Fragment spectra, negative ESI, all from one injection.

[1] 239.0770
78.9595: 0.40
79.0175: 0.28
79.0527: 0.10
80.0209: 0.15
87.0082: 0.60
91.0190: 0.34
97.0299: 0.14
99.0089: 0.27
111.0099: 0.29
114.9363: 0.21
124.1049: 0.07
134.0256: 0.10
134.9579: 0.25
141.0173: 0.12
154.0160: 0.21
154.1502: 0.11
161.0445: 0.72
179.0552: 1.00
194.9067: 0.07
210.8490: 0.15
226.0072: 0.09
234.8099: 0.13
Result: Precursor loses C2H4O2 to 179.0552. Formula candidates: C12H15O3S- 0.30. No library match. Retention time: 129 s.

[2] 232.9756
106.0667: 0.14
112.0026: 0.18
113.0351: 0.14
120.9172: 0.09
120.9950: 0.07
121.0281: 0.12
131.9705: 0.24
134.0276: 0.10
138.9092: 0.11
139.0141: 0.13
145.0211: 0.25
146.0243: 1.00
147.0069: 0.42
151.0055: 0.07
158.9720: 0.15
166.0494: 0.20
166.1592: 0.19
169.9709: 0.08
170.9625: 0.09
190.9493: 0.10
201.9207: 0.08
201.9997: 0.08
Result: No formula scored well. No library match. Retention time: 131 s.

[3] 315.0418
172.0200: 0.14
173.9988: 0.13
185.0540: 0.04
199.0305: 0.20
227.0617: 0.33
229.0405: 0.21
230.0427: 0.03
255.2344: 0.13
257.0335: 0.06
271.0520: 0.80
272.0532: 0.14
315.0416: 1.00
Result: Precursor loses CO2 to 271.0520, C3H2O3 to 229.0405. Formula candidates: C10H11N4O6S- 0.64. If right, neutral C10H12N4O6S, [M-H]-. Assuming C10H11N4O6S-: fragments: 271.0520 C9H11N4O4S-, 257.0335 C8H9N4O4S-, 229.0405 C7H9N4O3S-, 227.0617 C8H11N4O2S-, 199.0305 C6H7N4O2S-, 173.9988 C4H4N3O3S-. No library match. Retention time: 131 s.

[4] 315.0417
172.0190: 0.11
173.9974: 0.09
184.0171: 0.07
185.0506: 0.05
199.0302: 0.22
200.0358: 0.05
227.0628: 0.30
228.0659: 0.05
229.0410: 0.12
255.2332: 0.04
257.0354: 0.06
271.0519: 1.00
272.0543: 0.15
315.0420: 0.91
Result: Precursor loses CO2 to 271.0519, C3H2O3 to 229.0410. Formula candidates: C10H11N4O6S- 0.72. If right, neutral C10H12N4O6S, [M-H]-. Assuming C10H11N4O6S-: fragments: 271.0519 C9H11N4O4S-, 257.0354 C8H9N4O4S-, 229.0410 C7H9N4O3S-, 227.0628 C8H11N4O2S-, 185.0506 C6H9N4OS-, 173.9974 C4H4N3O3S-, 172.0190 C5H6N3O2S-. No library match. Retention time: 139 s.

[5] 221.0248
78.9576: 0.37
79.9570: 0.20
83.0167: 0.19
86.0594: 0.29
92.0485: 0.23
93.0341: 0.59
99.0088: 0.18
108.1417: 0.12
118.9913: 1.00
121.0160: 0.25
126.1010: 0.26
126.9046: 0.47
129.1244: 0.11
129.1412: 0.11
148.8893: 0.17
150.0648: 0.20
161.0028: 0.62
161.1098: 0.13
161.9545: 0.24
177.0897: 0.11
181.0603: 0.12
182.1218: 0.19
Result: Precursor loses C2H4O2 to 161.0028. Formula candidates: C6H9N2O5S- 0.21. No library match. Retention time: 135 s.

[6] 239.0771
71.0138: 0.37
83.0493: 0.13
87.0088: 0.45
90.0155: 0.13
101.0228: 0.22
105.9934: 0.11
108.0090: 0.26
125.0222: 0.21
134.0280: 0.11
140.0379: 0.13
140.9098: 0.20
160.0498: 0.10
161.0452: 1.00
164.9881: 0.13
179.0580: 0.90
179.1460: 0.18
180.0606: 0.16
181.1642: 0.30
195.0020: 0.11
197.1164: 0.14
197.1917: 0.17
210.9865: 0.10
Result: No formula scored well. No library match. Retention time: 131 s.

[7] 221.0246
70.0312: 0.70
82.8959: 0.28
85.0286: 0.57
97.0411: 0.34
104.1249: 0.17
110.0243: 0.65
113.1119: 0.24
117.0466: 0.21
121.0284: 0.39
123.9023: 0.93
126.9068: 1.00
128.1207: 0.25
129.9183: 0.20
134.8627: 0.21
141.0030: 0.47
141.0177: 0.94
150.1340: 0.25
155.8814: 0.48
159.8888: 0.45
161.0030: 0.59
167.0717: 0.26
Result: Precursor loses C2H4O2 to 161.0030. No formula scored well. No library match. Retention time: 132 s.

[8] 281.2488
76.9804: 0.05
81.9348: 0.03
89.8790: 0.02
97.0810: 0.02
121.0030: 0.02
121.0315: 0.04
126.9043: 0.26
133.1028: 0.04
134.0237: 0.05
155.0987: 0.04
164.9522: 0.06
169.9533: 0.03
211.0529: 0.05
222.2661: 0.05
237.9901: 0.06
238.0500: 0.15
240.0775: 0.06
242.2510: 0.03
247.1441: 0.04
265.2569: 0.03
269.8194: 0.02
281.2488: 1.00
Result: No formula scored well. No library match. Retention time: 139 s.

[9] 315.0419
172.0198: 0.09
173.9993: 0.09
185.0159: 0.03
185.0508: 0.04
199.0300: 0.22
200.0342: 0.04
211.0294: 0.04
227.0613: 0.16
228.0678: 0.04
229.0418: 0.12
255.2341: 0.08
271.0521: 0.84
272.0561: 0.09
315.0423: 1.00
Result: Precursor loses CO2 to 271.0521, C3H2O3 to 229.0418. No formula scored well. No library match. Retention time: 132 s.

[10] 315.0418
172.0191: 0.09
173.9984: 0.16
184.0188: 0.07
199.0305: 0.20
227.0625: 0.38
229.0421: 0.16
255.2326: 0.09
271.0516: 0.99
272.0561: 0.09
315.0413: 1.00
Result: Precursor loses CO2 to 271.0516. Formula candidates: C10H11N4O6S- 0.70. If right, neutral C10H12N4O6S, [M-H]-. Assuming C10H11N4O6S-: main product ions: 271.0516 C9H11N4O4S-, 227.0625 C8H11N4O2S-, 199.0305 C6H7N4O2S-, 184.0188 C6H6N3O2S-, 173.9984 C4H4N3O3S-, 172.0191 C5H6N3O2S-. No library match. Retention time: 138 s.

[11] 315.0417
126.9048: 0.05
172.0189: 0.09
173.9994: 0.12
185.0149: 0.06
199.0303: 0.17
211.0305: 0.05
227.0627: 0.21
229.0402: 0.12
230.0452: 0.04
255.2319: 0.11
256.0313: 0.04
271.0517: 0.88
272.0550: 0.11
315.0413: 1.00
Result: Precursor loses CO2 to 271.0517, C3H2O3 to 229.0402. Formula candidates: C10H11N4O6S- 0.56. If right, neutral C10H12N4O6S, [M-H]-. Assuming C10H11N4O6S-: fragment formulas: 271.0517 C9H11N4O4S-, 229.0402 C7H9N4O3S-, 227.0627 C8H11N4O2S-, 211.0305 C7H7N4O2S-, 199.0303 C6H7N4O2S-, 185.0149 C5H5N4O2S-, 172.0189 C5H6N3O2S-. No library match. Retention time: 128 s.

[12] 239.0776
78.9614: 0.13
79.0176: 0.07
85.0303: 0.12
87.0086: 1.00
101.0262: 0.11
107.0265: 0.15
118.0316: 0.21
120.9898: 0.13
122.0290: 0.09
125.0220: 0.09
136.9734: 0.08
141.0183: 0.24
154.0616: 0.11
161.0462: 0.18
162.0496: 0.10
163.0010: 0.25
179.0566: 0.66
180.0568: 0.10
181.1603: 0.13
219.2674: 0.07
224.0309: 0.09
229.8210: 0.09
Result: Best ion formula, uncertain: C8H15O8-. Retention time: 128 s.
Annotated peaks: 79.0176 C5H3O- | 85.0303 C4H5O2- | 87.0086 C3H3O3- | 136.9734 C2HO7- | 141.0183 C6H5O4- (C2H10O4 lost) | 161.0462 C6H9O5- (C2H6O3 lost) | 179.0566 C6H11O6- (C2H4O2 lost)

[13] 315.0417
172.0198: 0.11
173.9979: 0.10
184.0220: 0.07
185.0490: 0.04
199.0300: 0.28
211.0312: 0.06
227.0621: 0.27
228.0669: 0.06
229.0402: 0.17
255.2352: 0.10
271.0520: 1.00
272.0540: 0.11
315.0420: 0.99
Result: Precursor loses CO2 to 271.0520, C3H2O3 to 229.0402. No formula scored well. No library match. Retention time: 134 s.

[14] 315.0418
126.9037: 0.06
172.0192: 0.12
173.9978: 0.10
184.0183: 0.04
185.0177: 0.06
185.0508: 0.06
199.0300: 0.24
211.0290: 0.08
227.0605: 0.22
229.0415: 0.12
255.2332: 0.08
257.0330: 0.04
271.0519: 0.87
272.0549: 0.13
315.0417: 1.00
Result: Precursor loses CO2 to 271.0519, C3H2O3 to 229.0415. Formula candidates: C10H11N4O6S- 0.60. If right, neutral C10H12N4O6S, [M-H]-. Assuming C10H11N4O6S-: fragment formulas: 271.0519 C9H11N4O4S-, 257.0330 C8H9N4O4S-, 227.0605 C8H11N4O2S-, 185.0508 C6H9N4OS-, 184.0183 C6H6N3O2S-, 173.9978 C4H4N3O3S-, 172.0192 C5H6N3O2S-. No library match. Retention time: 136 s.

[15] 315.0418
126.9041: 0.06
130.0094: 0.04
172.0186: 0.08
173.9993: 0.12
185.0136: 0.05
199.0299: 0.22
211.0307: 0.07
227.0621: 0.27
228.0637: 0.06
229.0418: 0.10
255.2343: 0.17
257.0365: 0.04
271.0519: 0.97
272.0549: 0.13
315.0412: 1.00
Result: Precursor loses CO2 to 271.0519, C3H2O3 to 229.0418. Formula candidates: C10H11N4O6S- 0.66. If right, neutral C10H12N4O6S, [M-H]-. Assuming C10H11N4O6S-: fragment formulas: 271.0519 C9H11N4O4S-, 227.0621 C8H11N4O2S-, 211.0307 C7H7N4O2S-, 172.0186 C5H6N3O2S-. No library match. Retention time: 127 s.

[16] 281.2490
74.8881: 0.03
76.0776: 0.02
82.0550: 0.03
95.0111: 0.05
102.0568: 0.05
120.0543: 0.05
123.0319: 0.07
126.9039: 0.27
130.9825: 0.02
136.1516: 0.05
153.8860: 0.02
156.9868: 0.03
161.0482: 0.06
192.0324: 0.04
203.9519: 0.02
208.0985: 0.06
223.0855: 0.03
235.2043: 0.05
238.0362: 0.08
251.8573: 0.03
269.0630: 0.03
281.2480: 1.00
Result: Precursor loses C2H6O to 235.2043. No formula scored well. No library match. Retention time: 132 s.

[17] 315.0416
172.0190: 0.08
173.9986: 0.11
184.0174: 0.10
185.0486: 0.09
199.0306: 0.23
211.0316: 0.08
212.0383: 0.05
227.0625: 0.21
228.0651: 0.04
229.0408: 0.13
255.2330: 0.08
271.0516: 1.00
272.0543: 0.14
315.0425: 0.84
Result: Precursor loses CO2 to 271.0516, C3H2O3 to 229.0408. Formula candidates: C10H11N4O6S- 0.51. If right, neutral C10H12N4O6S, [M-H]-. Assuming C10H11N4O6S-: main product ions: 271.0516 C9H11N4O4S-, 229.0408 C7H9N4O3S-, 227.0625 C8H11N4O2S-, 212.0383 C9H10NO3S-, 199.0306 C6H7N4O2S-, 184.0174 C6H6N3O2S-, 173.9986 C4H4N3O3S-, 172.0190 C5H6N3O2S-. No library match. Retention time: 130 s.

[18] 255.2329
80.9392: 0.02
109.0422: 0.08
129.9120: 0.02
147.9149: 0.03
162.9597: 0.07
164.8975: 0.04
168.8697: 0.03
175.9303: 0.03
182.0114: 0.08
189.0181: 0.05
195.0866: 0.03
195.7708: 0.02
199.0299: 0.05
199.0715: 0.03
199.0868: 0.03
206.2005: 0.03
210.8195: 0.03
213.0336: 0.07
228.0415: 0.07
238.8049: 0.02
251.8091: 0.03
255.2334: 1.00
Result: No formula scored well. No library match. Retention time: 131 s.

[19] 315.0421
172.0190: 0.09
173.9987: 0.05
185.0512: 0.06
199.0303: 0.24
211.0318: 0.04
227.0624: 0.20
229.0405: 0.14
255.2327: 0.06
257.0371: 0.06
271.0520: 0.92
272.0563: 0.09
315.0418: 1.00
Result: Precursor loses CO2 to 271.0520, C3H2O3 to 229.0405. Formula candidates: C10H11N4O6S- 0.69. If right, neutral C10H12N4O6S, [M-H]-. Assuming C10H11N4O6S-: peaks explained: 271.0520 C9H11N4O4S-, 229.0405 C7H9N4O3S-, 227.0624 C8H11N4O2S-, 199.0303 C6H7N4O2S-, 173.9987 C4H4N3O3S-, 172.0190 C5H6N3O2S-. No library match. Retention time: 135 s.

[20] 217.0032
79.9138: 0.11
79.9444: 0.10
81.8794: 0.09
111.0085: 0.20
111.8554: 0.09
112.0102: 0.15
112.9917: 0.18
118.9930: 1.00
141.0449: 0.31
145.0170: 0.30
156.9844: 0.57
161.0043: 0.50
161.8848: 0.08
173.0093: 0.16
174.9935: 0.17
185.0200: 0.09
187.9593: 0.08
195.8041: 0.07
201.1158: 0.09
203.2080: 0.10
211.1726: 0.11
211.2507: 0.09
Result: Formula candidates: C5H5N4O4S- 0.08. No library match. Retention time: 135 s.

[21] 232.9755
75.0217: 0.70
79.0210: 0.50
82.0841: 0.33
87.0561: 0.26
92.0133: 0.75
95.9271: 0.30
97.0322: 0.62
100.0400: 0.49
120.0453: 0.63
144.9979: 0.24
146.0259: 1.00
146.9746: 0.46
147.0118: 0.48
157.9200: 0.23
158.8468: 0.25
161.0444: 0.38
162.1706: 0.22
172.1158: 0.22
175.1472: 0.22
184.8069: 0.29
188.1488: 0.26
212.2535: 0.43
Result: Precursor loses C3H2O3 to 146.9746. No formula scored well. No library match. Retention time: 129 s.

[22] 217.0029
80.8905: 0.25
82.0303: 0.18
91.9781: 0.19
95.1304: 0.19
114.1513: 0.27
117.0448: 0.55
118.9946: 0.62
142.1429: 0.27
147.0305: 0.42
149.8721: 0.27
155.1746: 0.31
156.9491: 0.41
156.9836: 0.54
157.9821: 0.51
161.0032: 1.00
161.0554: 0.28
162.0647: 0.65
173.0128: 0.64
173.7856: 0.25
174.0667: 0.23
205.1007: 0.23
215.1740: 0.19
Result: Precursor loses CO2 to 173.0128. No formula scored well. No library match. Retention time: 130 s.

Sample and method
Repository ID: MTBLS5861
